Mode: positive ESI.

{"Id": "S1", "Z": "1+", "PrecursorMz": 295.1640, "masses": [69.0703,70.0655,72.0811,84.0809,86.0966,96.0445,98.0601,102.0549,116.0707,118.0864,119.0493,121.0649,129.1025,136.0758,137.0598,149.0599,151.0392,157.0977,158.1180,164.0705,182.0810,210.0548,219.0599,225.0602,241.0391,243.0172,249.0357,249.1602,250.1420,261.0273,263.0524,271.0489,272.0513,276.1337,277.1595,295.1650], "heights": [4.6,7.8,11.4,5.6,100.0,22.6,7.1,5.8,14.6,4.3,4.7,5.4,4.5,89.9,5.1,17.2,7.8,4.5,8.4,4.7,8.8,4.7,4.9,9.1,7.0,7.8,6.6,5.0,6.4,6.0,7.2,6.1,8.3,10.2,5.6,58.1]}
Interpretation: C15H23N2O4+; most likely C15H22N2O4 as [M+H]+. No structure assigned. Class: Carboxylic acids and derivatives. Retention 1.8 min.
Assigned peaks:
69.0703 C5H9+
70.0655 C4H8N+
72.0811 C4H10N+
84.0809 C5H10N+
86.0966 C5H12N+
96.0445 C5H6NO+ loss of C10H17NO3
98.0601 C5H8NO+ loss of C10H15NO3
102.0549 C4H8NO2+ loss of C11H15NO2
116.0707 C5H10NO2+ loss of C10H13NO2
118.0864 C5H12NO2+ loss of C10H11NO2
119.0493 C8H7O+ loss of C7H16N2O3
121.0649 C8H9O+ loss of C7H14N2O3
129.1025 C6H13N2O+ loss of C9H10O3
136.0758 C8H10NO+ loss of C7H13NO3
137.0598 C8H9O2+ loss of C7H14N2O2
149.0599 C9H9O2+ loss of C6H14N2O2
151.0392 C8H7O3+ loss of C7H16N2O
157.0977 C7H13N2O2+ loss of C8H10O2
158.1180 C8H16NO2+ loss of C7H7NO2
164.0705 C9H10NO2+ loss of C6H13NO2
182.0810 C9H12NO3+ loss of C6H11NO
249.1602 C14H21N2O2+ loss of CH2O2
295.1650 precursor
Chance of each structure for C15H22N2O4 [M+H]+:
H-Leu-Tyr-OH, CC(C)CC(N)C(=O)NC(Cc1ccc(O)cc1)C(=O)O: 22%
H-Tyr-Ile-OH, CCC(C)C(NC(=O)C(N)Cc1ccc(O)cc1)C(=O)O: 4%
CCCCC(NC(=O)C(N)Cc1ccc(O)cc1)C(=O)O: 4%
H-Tyr-Leu-OH, CC(C)CC(NC(=O)C(N)Cc1ccc(O)cc1)C(=O)O: 4%
Ile-Tyr, CCC(C)C(N)C(=O)NC(Cc1ccc(O)cc1)C(=O)O: 3%
none of these: 63%

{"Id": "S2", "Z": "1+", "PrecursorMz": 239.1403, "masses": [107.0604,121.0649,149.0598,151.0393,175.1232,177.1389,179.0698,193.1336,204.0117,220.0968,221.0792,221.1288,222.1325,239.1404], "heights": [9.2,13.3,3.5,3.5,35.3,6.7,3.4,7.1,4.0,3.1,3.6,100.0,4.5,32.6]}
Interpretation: C12H19N2O3+; most likely C12H18N2O3 as [M+H]+. No structure assigned. Retention 1.8 min.
Assigned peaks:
107.0604 C6H7N2+ loss of C6H12O3
121.0649 C8H9O+ loss of C4H10N2O2
175.1232 C11H15N2+ loss of CH2O2 + H2O
177.1389 C11H17N2+ loss of CH2O3
193.1336 C11H17N2O+ loss of CH2O2
221.1288 C12H17N2O2+ loss of H2O
239.1404 precursor

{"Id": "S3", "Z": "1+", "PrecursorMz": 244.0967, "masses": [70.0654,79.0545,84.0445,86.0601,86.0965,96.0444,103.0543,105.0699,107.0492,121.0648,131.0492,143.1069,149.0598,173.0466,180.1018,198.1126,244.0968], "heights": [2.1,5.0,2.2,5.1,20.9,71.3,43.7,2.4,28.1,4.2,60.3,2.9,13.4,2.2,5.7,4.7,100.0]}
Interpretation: Ion formula probably C14H14NO3+. Retention 1.9 min.
Assigned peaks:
79.0545 C6H7+ loss of C8H7NO3
86.0601 C4H8NO+ loss of C10H6O2
96.0444 C5H6NO+ loss of C9H8O2
103.0543 C8H7+ loss of C6H7NO3
107.0492 C7H7O+ loss of C7H7NO2
121.0648 C8H9O+ loss of C6H5NO2
131.0492 C9H7O+ loss of C5H7NO2
149.0598 C9H9O2+ loss of C5H5NO
244.0968 precursor
Chance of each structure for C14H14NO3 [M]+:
2-(3-hydroxypyridin-1-ium-1-yl)-3-phenylpropanoate, O=C(O)C(Cc1ccccc1)[n+]1cccc(O)c1: 30%
none of these: 70%

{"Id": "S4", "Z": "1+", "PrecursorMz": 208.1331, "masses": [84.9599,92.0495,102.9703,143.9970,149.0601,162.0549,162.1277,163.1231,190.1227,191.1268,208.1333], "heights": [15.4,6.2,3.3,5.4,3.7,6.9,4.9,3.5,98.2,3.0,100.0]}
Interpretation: Ion formula probably C12H18NO2+. Retention 1.9 min.
Assigned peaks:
92.0495 C6H6N+ loss of C6H12O2
162.1277 C11H16N+ loss of CH2O2
190.1227 C12H16NO+ loss of H2O
208.1333 precursor

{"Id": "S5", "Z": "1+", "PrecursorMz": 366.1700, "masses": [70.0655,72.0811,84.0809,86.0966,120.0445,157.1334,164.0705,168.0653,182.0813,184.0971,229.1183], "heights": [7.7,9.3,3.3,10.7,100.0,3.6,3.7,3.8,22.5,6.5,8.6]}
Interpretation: Ion formula probably C22H24NO4+. Retention 1.9 min.
Assigned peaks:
70.0655 C4H8N+
72.0811 C4H10N+
86.0966 C5H12N+
120.0445 C7H6NO+
182.0813 C9H12NO3+ loss of C13H12O
184.0971 C9H14NO3+ loss of C13H10O

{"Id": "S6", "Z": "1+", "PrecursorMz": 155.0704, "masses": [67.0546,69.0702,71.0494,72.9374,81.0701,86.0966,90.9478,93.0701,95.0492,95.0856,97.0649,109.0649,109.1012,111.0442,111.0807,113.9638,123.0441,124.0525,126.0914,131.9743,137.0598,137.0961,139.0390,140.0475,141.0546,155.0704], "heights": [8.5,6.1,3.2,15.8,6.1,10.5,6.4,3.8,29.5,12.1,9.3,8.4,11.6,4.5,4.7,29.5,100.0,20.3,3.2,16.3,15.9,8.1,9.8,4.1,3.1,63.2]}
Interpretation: Precursor loses H2O to 137.0598, CH4O to 123.0441, C2H4O2 to 95.0492. By mass alone: 95.0856 C7H11+, 81.0701 C6H9+, 69.0702 C5H9+, 67.0546 C5H7+. No formula scored well. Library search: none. Retention 1.9 min.

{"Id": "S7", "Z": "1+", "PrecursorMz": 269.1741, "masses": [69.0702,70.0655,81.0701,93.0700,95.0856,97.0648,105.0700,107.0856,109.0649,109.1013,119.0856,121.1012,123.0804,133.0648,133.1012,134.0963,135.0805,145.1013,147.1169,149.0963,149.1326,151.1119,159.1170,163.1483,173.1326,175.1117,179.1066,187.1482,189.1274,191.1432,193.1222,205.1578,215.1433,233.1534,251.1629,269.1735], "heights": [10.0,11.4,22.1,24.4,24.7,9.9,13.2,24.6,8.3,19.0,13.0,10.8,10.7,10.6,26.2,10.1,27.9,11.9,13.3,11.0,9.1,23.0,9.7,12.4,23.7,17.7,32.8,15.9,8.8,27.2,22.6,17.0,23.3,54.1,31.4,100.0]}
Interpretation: Precursor loses H2O to 251.1629, 2 H2O to 233.1534, 3 H2O to 215.1433, CH2O2 + H2O to 205.1578. By mass alone: 163.1483 C12H19+, 149.1326 C11H17+, 147.1169 C11H15+, 134.0963 C9H12N+, 133.1012 C10H13+, 119.0856 C9H11+, 109.1013 C8H13+, 107.0856 C8H11+, 105.0700 C8H9+, 95.0856 C7H11+, 93.0700 C7H9+, 81.0701 C6H9+, 70.0655 C4H8N+, 69.0702 C5H9+. Commonly read as 70.0655 (proline immonium), though other structures fit. No formula scored well. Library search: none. Retention 1.9 min.

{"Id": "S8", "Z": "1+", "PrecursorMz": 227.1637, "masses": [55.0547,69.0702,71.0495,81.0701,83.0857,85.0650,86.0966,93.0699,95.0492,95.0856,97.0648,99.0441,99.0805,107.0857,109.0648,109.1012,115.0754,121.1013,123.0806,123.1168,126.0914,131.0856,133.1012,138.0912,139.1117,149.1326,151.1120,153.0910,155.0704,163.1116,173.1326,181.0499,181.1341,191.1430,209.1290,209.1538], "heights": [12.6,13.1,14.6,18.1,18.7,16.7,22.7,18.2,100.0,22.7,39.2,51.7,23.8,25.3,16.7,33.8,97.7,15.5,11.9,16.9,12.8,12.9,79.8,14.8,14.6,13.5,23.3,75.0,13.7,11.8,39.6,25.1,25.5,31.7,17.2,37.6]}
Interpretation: Precursor loses H2O to 209.1538, 2 H2O to 191.1430, 3 H2O to 173.1326. By mass alone: 149.1326 C11H17+, 123.1168 C9H15+, 109.1012 C8H13+, 107.0857 C8H11+, 95.0856 C7H11+, 93.0699 C7H9+, 83.0857 C6H11+, 81.0701 C6H9+, 71.0495 C4H7O+, 69.0702 C5H9+, 55.0547 C4H7+. No formula scored well. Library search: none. Retention 1.9 min.

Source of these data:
Organism: Homo sapiens
Instrument: Q Exactive
Preparation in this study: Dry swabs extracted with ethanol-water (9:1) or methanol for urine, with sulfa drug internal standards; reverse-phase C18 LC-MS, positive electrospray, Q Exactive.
This injection: material: feces; extract: ethanol-water (9:1); method: C18 positive ESI, Q Exactive; clinical group: healthy
Title: Amerindians UrbanizationGradient
Keywords: feces, urine, skin, urban
